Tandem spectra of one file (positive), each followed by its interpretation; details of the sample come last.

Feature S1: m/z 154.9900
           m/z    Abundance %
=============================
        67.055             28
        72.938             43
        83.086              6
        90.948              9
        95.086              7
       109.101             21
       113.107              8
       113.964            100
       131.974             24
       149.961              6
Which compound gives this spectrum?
Reads as iron adduct ion (FeC4H7N2O+). (p = 0.94). Elutes at 4.9 min.

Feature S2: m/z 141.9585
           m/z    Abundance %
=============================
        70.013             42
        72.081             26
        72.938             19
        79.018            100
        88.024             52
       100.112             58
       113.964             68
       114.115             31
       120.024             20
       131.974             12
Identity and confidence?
Reads as iron adduct ion (FeC3H4NO2+). This scan alone may not settle the call. (p = 0.95). Elutes at 4.9 min.

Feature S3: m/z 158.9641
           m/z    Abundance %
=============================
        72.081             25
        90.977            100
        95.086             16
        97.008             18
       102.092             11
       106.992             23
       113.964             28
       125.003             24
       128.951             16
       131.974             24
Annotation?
Reads as inorganic or metal-containing ion. This scan alone may not settle the call. (p = 0.78). Elutes at 4.9 min.

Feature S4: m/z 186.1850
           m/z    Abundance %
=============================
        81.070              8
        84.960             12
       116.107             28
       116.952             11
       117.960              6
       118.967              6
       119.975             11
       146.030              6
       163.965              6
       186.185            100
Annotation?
Composition C11H24NO+; not identified further. Elutes at 4.9 min.

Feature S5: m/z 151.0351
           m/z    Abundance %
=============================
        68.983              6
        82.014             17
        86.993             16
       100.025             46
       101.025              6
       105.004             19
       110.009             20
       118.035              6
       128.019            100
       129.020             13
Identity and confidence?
Reads as magnesium adduct ion (MgC5H7N2O2+). (p = 0.79). Elutes at 4.9 min.

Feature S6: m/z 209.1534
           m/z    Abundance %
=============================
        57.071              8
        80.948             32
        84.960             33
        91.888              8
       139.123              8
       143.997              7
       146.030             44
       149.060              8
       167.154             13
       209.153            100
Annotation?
Composition C13H21O2+; not identified further. This scan alone may not settle the call. Much of the strong signal is not assigned to this ion. Elutes at 5.0 min.

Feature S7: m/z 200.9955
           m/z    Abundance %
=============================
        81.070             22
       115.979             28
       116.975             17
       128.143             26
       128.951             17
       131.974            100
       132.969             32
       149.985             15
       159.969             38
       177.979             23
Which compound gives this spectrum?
Reads as inorganic or metal-containing ion. (p = 0.80). Elutes at 5.0 min.

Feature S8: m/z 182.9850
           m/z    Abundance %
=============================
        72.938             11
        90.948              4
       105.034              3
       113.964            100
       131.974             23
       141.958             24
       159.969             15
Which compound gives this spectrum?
Reads as inorganic or metal-containing ion. (p = 0.80). Elutes at 5.0 min.

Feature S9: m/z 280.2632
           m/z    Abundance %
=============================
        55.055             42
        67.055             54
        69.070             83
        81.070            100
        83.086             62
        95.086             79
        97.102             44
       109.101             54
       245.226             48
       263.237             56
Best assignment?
Tentatively the lipid FA 18:2 amide (C18H33NO, [M+H]+). (p = 0.66). Elutes at 5.0 min.
Peak assignments: 55.055 C4H7+; 67.055 C5H7+; 69.070 C5H9+; 81.070 C6H9+ (C12H25NO lost); 83.086 C6H11+ (C12H23NO lost); 95.086 C7H11+ (C11H23NO lost); 97.102 C7H13+ (C11H21NO lost); 109.101 C8H13+ (C10H21NO lost); 245.226 C18H29+ (H2O + NH3 lost); 263.237 C18H31O+ (NH3 lost)

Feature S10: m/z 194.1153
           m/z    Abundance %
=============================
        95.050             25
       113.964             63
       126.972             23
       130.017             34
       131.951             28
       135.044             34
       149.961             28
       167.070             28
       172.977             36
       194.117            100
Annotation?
Reads as inorganic or metal-containing ion. This scan alone may not settle the call. (p = 0.78). Elutes at 5.1 min.

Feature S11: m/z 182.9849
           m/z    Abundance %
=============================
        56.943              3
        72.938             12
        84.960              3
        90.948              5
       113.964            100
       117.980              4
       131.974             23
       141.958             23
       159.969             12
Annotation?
Reads as inorganic or metal-containing ion. (p = 0.80). Elutes at 5.1 min.

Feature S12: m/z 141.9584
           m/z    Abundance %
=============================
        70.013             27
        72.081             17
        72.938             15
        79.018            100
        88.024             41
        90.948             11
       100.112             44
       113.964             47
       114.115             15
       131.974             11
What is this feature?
Reads as iron adduct ion (FeC3H4NO2+). This scan alone may not settle the call. (p = 0.93). Elutes at 5.1 min.

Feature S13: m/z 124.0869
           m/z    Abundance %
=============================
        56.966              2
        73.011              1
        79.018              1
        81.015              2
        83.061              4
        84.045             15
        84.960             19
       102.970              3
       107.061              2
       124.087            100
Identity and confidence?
Ion formula probably C6H10N3+. This scan alone may not settle the call. Elutes at 5.2 min.

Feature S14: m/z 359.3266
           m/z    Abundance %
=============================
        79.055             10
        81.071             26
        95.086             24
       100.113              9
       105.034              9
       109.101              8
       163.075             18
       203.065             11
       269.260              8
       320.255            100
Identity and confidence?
Ion formula probably C20H43N2O3+. This spectrum alone may not be enough to confirm it. Much of the strong signal is not assigned to this ion. Elutes at 5.2 min.

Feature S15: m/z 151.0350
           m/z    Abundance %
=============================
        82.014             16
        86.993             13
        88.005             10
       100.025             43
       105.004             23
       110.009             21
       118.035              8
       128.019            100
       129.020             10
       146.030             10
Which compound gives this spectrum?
Reads as magnesium adduct ion (MgC5H7N2O2+). (p = 0.79). Elutes at 5.2 min.

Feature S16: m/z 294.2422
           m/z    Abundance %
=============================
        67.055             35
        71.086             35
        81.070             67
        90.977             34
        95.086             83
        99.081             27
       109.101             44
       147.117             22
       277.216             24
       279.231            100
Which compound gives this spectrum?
Ion formula probably C18H32NO2+. (p = 0.85). Elutes at 5.2 min.
Peak assignments: 67.055 C5H7+; 71.086 C5H11+; 81.070 C6H9+; 95.086 C7H11+ (C11H21NO2 lost); 99.081 C6H11O+ (C12H21NO lost); 109.101 C8H13+ (C10H19NO2 lost); 147.117 C11H15+ (C7H17NO2 lost); 277.216 C18H29O2+ (NH3 lost)

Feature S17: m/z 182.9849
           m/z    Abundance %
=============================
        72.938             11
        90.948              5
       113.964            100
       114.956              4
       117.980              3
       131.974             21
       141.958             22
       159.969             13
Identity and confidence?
Reads as inorganic or metal-containing ion. (p = 0.80). Elutes at 5.3 min.

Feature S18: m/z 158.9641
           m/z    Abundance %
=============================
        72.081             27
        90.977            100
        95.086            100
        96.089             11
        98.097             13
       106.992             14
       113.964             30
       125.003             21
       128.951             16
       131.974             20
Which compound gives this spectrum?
Unknown. Elutes at 5.4 min.

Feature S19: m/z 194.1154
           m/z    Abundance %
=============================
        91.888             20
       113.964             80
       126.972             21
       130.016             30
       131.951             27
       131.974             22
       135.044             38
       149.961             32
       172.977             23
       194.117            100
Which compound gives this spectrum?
Reads as inorganic or metal-containing ion. This scan alone may not settle the call. (p = 0.78). Elutes at 5.5 min.

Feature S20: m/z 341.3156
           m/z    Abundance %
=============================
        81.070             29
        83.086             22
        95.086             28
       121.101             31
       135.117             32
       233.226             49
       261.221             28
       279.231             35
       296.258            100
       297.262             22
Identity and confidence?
Ion formula probably C20H41N2O2+. This scan alone may not settle the call. (p = 0.73). Elutes at 5.5 min.
Peak assignments: 81.070 C6H9+; 83.086 C6H11+; 95.086 C7H11+; 121.101 C9H13+; 135.117 C10H15+; 233.226 C17H29+ (C3H12N2O2 lost); 296.258 C18H34NO2+ (C2H7N lost)
Chance of each structure for C20H40N2O2 [M+H]+: CC(C)CCC(CC(=O)NCCCN(C)C)C1CCOC(C)(C)C1 (20%); not listed (80%)

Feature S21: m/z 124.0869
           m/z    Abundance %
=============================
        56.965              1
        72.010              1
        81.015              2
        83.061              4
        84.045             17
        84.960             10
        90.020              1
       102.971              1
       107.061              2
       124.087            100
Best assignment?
Ion formula probably C6H10N3+. Elutes at 5.5 min.

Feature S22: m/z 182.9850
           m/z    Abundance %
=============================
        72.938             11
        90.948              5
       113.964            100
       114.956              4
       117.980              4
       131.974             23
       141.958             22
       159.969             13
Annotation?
Reads as inorganic or metal-containing ion. (p = 0.80). Elutes at 5.5 min.

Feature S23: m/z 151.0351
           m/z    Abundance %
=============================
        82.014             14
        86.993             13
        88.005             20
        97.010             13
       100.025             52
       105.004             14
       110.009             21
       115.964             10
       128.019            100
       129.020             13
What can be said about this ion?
Reads as magnesium adduct ion (MgC5H7N2O2+). (p = 0.79). Elutes at 5.6 min.

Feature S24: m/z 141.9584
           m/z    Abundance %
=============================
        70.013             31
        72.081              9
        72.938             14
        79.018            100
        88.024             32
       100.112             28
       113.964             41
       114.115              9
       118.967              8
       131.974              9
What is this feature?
Reads as iron adduct ion (FeC3H4NO2+). This scan alone may not settle the call. (p = 0.95). Elutes at 5.6 min.

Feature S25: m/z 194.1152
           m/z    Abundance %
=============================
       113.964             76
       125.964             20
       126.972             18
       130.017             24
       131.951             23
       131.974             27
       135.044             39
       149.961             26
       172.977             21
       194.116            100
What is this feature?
Reads as inorganic or metal-containing ion. This scan alone may not settle the call. (p = 0.78). Elutes at 5.6 min.

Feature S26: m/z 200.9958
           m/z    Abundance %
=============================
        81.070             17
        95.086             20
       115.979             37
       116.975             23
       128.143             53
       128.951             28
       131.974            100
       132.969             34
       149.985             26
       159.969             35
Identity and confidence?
Reads as inorganic or metal-containing ion. (p = 0.80). Elutes at 5.6 min.

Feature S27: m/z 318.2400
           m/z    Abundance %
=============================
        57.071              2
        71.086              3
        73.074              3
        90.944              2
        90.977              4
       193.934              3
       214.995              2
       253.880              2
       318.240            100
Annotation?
Composition C18H33NNaO2+; not identified further. This ion alone may not settle the call. Elutes at 5.7 min.

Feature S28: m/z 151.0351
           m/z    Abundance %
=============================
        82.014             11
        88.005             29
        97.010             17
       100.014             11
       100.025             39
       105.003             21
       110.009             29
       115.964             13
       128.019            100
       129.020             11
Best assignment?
Reads as magnesium adduct ion (MgC5H7N2O2+). This scan alone may not settle the call. (p = 0.77). Elutes at 5.7 min.

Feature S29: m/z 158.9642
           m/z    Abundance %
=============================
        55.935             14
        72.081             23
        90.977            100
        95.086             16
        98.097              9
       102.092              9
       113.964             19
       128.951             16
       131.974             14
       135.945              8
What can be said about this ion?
Reads as inorganic or metal-containing ion. This scan alone may not settle the call. (p = 0.78). Elutes at 5.8 min.

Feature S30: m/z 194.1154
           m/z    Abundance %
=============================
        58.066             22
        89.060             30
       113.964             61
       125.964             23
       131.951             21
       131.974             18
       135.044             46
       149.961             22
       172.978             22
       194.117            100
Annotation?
Reads as inorganic or metal-containing ion. This scan alone may not settle the call. (p = 0.78). Elutes at 5.8 min.

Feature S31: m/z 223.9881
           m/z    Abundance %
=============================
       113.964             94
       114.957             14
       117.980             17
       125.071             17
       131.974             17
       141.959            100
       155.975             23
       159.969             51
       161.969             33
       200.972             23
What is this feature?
Reads as inorganic or metal-containing ion. (p = 0.80). Elutes at 5.8 min.

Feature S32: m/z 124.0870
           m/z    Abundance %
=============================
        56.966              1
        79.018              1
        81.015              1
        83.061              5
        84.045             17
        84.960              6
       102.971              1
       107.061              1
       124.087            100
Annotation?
Ion formula probably C6H10N3+. Elutes at 5.9 min.

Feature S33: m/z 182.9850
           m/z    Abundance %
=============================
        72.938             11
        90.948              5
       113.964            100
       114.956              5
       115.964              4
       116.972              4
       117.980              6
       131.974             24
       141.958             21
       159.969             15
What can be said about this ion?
Reads as inorganic or metal-containing ion. (p = 0.80). Elutes at 5.9 min.

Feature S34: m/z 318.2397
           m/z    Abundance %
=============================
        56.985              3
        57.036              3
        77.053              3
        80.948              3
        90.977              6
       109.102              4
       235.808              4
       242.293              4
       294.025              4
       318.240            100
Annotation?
Composition C18H33NNaO2+; not identified further. This ion alone may not settle the call. Elutes at 5.9 min.

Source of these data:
Acquired on: Q Exactive
Study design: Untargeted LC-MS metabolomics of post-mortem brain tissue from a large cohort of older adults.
Run details: run type: blank
Title: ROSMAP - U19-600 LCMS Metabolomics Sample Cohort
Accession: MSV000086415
